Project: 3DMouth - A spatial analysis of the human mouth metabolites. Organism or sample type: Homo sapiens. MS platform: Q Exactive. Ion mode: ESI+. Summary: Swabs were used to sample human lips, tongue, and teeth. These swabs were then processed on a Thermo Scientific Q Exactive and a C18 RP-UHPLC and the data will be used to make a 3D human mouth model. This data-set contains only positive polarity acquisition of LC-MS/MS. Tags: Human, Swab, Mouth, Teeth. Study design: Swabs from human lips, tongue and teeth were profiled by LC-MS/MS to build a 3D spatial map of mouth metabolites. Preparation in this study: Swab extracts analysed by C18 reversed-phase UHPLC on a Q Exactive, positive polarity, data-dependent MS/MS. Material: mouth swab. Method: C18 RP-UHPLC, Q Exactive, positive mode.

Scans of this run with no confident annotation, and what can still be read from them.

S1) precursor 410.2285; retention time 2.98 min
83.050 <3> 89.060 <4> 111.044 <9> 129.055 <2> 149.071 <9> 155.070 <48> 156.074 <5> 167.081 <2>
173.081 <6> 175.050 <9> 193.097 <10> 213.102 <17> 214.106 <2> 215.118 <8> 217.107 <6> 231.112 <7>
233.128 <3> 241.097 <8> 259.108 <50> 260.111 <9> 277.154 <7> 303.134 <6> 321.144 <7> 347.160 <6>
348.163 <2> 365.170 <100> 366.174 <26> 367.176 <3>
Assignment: Fragment formulas: 365.170 C18H25N2O6+, 213.102 C13H13N2O+, 193.097 C10H13N2O2+, 149.071 C8H9N2O+. Best ion formula, uncertain: C20H32N3O6+. Estimated probability 0.53.

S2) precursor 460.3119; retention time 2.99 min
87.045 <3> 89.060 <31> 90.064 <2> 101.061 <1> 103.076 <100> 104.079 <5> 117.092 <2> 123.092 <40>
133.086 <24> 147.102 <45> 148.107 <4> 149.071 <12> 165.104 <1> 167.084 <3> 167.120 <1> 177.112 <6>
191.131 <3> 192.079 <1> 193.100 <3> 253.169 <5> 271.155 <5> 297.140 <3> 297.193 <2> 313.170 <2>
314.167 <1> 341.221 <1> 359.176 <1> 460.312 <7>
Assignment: Assigned ions: 147.102 C7H15O3+, 133.086 C6H13O3+, 103.076 C5H11O2+, 89.060 C4H9O2+. Tentatively COCCOCCOCCOCCOCCOCCOCCOCCOCCOC (C20H42O10, [M+NH4]+). Likely class: Organooxygen compounds. Estimated probability 0.66.
Chance of each structure for C20H42O10 [M+NH4]+: 0.66 COCCOCCOCCOCCOCCOCCOCCOCCOCCOC | 0.34 other

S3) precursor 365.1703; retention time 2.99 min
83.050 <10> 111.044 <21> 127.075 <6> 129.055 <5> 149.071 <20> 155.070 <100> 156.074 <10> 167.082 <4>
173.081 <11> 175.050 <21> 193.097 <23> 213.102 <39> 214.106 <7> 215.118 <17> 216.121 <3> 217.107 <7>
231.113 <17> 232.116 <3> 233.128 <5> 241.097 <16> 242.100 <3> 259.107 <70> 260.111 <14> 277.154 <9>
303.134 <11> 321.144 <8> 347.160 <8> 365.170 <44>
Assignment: Assigned ions: 259.107 C14H15N2O3+, 213.102 C13H13N2O+, 193.097 C10H13N2O2+, 175.050 C9H7N2O2+, 149.071 C8H9N2O+, 111.044 C6H7O2+. Likely formula C18H24N2O6 ([M+H]+, ion C18H25N2O6+). Estimated probability 0.89.

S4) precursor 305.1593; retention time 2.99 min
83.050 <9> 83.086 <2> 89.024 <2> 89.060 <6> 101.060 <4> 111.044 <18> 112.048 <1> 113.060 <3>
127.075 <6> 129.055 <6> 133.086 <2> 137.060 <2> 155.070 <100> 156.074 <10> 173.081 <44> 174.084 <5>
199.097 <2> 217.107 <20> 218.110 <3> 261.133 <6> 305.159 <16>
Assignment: Assigned ions: 217.107 C10H17O5+, 129.055 C6H9O3+, 111.044 C6H7O2+, 83.050 C5H7O+. Likely formula C14H24O7 ([M+H]+, ion C14H25O7+). Estimated probability 0.87.
Chance of each structure: 0.37 1,4,7,10,13-pentaoxacyclononadecane-14,19-dione, O=C1CCCCC(=O)OCCOCCOCCOCCO1 as [M+H]+ | 0.08 bis[2-(2-hydroxyethoxy)ethyl] hexanedioate, O=C(CCCCC(=O)OCCOCCO)OCCOCCO as [M+H-H2O]+ | 0.55 other

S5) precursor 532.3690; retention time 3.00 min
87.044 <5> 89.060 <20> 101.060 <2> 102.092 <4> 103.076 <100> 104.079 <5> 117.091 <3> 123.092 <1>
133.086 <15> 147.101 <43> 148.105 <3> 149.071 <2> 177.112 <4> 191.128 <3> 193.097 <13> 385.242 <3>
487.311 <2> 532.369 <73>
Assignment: Peaks explained: 147.101 C7H15O3+, 103.076 C5H11O2+, 89.060 C4H9O2+. Best ion formula, uncertain: C24H54NO11+. Estimated probability 0.54.
Chance of each structure for C24H50O11 [M+NH4]+: 0.38 COCCOCCOCCOCCOCCOCCOCCOCCOCCOCCOC(C)C | 0.62 other

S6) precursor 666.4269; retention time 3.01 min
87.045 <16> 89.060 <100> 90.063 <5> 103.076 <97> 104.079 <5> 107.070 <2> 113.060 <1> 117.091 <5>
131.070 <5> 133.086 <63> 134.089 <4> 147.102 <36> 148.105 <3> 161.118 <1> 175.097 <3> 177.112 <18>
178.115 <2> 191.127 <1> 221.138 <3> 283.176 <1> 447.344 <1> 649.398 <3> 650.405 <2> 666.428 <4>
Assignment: Assigned ions: 177.112 C8H17O4+, 147.102 C7H15O3+, 133.086 C6H13O3+, 103.076 C5H11O2+, 89.060 C4H9O2+, 87.045 C4H7O2+. Likely COCCOCCOCCOCCOCCOCCOCCOCCOCCOCCOCCOCCOCCOCCO (C29H60O15, [M+NH4]+). Likely class: Organooxygen compounds. Estimated probability 0.72.
Chance of each structure for C29H60O15 [M+NH4]+: 0.72 COCCOCCOCCOCCOCCOCCOCCOCCOCCOCCOCCOCCOCCOCCO | 0.28 other

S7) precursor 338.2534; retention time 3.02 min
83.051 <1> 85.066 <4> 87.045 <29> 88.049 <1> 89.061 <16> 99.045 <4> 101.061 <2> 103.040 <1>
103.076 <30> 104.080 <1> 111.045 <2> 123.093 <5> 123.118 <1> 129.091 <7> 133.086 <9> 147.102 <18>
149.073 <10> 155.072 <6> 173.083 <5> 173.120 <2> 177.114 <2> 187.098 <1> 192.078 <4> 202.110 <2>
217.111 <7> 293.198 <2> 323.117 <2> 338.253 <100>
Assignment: Assigned ions: 147.102 C7H15O3+, 133.086 C6H13O3+, 129.091 C7H13O2+, 103.076 C5H11O2+, 99.045 C5H7O2+, 87.045 C4H7O2+. Best ion formula, uncertain: C16H36NO6+. Estimated probability 0.57.
Chance of each structure for C16H32O6 [M+NH4]+: 0.13 C=CCOCCOCCOCCOCCOCCOC(C)C | 0.09 C=CCOCCOCCOCCOCCOCCOCCC (in silico) | 0.78 other

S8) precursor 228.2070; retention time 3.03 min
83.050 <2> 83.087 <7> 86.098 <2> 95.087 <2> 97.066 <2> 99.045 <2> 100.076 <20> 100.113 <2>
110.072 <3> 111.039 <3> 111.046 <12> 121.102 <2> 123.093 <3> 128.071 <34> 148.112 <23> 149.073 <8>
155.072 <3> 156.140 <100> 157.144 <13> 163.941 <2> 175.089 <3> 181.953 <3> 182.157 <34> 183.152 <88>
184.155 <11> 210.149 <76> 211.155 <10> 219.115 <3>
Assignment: Best ion formula, uncertain: C12H26N3O+. This scan alone may not settle the call. Much of the strong signal is not assigned to this ion.

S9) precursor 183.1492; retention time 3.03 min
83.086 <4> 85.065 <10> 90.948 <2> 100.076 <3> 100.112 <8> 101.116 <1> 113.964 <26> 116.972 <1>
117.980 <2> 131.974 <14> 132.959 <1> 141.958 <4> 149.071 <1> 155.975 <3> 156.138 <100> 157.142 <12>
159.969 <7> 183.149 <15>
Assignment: Likely formula C10H18N2O ([M+H]+, ion C10H19N2O+). This scan alone may not settle the call. Estimated probability 0.85.

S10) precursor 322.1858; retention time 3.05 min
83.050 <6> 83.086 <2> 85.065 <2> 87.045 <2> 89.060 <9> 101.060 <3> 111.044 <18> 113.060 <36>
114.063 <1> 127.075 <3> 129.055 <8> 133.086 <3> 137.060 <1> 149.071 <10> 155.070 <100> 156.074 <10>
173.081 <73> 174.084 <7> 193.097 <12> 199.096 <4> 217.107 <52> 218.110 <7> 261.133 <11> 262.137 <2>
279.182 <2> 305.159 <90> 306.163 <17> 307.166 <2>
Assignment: Main product ions: 305.159 C14H25O7+, 261.133 C12H21O6+, 217.107 C10H17O5+, 113.060 C6H9O2+, 111.044 C6H7O2+, 89.060 C4H9O2+. Tentatively 1,4,7,10,13-pentaoxacyclononadecane-14,19-dione, O=C1CCCCC(=O)OCCOCCOCCOCCO1 (C14H24O7, [M+NH4]+). Estimated probability 0.51.
Chance of each structure for C14H24O7 [M+NH4]+: 0.51 1,4,7,10,13-pentaoxacyclononadecane-14,19-dione, O=C1CCCCC(=O)OCCOCCOCCOCCO1 | 0.49 other

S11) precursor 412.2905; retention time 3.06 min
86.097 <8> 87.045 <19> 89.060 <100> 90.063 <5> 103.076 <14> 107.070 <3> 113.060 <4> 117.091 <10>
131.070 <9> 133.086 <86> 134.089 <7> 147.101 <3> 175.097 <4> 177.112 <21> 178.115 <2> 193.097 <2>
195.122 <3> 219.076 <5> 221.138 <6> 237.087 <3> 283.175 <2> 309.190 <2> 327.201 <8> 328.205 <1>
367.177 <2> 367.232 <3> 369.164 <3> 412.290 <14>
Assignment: Assigned ions: 177.112 C8H17O4+, 133.086 C6H13O3+, 117.091 C6H13O2+, 103.076 C5H11O2+, 89.060 C4H9O2+, 87.045 C4H7O2+. Best ion formula, uncertain: C19H42NO8+. Estimated probability 0.76.

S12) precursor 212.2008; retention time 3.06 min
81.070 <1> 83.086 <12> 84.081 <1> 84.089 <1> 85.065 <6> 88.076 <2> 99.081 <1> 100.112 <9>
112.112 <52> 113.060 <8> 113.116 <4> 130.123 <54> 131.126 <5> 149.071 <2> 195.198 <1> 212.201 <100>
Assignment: Peaks explained: 130.123 C7H16NO+, 112.112 C7H14N+, 100.112 C6H14N+, 85.065 C5H9O+, 83.086 C6H11+. Likely formula C13H25NO ([M+H]+, ion C13H26NO+). Estimated probability 0.73.

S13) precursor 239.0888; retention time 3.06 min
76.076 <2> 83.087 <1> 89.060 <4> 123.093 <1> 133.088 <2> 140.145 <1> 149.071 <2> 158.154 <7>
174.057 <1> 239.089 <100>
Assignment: Composition C10H16NaO5+; not identified further. This ion alone may not settle the call.

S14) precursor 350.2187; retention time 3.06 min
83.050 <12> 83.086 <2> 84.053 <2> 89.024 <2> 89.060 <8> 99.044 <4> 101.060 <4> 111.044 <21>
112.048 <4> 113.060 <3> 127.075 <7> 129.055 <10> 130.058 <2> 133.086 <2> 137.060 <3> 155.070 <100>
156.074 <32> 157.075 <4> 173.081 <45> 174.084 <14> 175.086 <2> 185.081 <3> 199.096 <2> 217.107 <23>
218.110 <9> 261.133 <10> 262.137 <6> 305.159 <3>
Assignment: Fragments with one fitting formula: 89.060 C4H9O2+, 83.050 C5H7O+.

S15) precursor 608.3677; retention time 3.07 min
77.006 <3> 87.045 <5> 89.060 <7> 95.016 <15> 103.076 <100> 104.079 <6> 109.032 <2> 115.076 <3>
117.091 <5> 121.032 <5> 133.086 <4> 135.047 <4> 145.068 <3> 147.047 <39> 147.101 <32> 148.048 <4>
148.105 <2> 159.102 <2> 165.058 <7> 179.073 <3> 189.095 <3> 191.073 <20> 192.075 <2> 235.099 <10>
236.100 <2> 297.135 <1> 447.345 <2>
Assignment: Fragments: 147.047 C6H11O2S+, 103.076 C5H11O2+. Best ion formula, uncertain: C26H58NO12S+. Estimated probability 0.85.

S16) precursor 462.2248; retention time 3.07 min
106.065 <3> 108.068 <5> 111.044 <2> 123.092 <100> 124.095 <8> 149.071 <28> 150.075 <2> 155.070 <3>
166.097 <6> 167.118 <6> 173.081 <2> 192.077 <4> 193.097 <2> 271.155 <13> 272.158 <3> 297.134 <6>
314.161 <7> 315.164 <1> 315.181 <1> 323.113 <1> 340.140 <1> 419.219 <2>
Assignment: Fragments with one fitting formula: 166.097 C8H12N3O+, 123.092 C7H11N2+.

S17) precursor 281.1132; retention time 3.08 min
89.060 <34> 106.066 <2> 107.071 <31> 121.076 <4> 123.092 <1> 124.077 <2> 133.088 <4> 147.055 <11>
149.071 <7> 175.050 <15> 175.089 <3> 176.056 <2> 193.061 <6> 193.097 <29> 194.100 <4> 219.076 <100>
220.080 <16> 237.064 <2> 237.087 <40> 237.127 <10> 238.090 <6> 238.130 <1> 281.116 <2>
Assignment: Composition C13H17N2O5+; not identified further. Likely class: Benzene and substituted derivatives. This scan alone may not settle the call. Estimated probability 0.92.
Chance of each structure: 0.27 Cc1ccc(NC(=O)OCCO)cc1NC(=O)OCCO as [M+H-H2O]+ | 0.03 C=COC(=O)Nc1cc(NC(=O)OCCO)ccc1C as [M+H]+ (in silico) | 0.70 other

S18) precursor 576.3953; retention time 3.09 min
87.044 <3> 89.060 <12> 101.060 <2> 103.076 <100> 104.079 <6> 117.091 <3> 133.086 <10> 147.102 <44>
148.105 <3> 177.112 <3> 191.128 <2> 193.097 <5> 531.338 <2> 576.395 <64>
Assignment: Peaks explained: 147.102 C7H15O3+, 103.076 C5H11O2+, 89.060 C4H9O2+. Likely formula C26H54O12 ([M+NH4]+, ion C26H58NO12+). Likely class: Organooxygen compounds. Estimated probability 0.76.
Chance of each structure for C26H54O12 [M+NH4]+: 0.47 COCCOCCOCCOCCOCCOCCOCCOCCOCCOCCOCCOC(C)C | 0.10 CCCOCCOCCOCCOCCOCCOCCOCCOCCOCCOCCOCCOC | 0.03 CCOCCOCCOCCOCCOCCOCCOCCOCCOCCOCCOCCOCC | 0.40 other

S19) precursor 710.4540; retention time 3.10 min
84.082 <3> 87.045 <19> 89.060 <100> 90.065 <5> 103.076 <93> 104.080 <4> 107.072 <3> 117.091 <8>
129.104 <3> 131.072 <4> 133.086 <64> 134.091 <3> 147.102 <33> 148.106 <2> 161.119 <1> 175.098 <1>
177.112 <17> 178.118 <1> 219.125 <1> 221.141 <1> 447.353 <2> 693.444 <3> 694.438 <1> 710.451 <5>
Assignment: Assigned ions: 103.076 C5H11O2+, 89.060 C4H9O2+. Tentatively COCCOCCOCCOCCOCCOCCOCCOCCOCCOCCOCCOCCOCCOCCOCCO (C31H64O16, [M+NH4]+). Likely class: Organooxygen compounds. Estimated probability 0.62.
Chance of each structure for C31H64O16 [M+NH4]+: 0.62 COCCOCCOCCOCCOCCOCCOCCOCCOCCOCCOCCOCCOCCOCCOCCO | 0.38 other
